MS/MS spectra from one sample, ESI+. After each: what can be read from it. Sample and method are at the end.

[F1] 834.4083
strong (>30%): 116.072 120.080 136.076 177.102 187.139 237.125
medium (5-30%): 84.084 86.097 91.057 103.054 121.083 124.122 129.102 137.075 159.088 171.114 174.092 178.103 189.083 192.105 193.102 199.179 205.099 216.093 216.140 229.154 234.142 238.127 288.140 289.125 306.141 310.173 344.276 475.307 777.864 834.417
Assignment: Fragments with one fitting formula: 120.080 C8H10N+, 116.072 C5H10NO2+, 103.054 C8H7+, 86.097 C5H12N+. Commonly read as 120.080 (phenylalanine immonium), though other structures fit. Retention time: 6.7 min.

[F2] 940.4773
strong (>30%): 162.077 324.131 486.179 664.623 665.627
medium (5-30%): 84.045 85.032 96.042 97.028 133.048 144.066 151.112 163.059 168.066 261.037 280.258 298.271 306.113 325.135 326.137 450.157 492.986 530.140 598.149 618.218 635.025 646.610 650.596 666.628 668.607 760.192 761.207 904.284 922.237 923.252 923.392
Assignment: Fragments with one fitting formula: 144.066 C6H10NO3+, 84.045 C4H6NO+. Retention time: 10.1 min.

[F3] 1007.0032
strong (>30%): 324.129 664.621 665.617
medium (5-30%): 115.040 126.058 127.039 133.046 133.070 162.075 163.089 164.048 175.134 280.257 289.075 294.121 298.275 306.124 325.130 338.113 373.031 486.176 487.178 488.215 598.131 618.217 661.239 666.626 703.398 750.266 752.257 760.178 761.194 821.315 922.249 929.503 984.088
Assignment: Fragments with one fitting formula: 127.039 C6H7O3+, 115.040 C5H7O3+. Retention time: 10.4 min.

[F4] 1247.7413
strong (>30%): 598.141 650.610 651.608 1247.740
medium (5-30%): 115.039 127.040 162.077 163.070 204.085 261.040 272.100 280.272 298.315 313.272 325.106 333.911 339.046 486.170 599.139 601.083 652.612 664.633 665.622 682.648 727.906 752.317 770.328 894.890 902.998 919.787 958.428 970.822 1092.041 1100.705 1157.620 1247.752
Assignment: Fragments with one fitting formula: 127.040 C6H7O3+, 115.039 C5H7O3+. Retention time: 10.4 min.

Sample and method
Source: Solanum tuberosum
Instrument: maXis Impact
Preparation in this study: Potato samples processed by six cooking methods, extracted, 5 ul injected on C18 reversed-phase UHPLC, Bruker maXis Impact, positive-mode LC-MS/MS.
Material: potato tuber
Flesh color: Red
Strain: Mountain Rose
Treatment: Microwaved
Method: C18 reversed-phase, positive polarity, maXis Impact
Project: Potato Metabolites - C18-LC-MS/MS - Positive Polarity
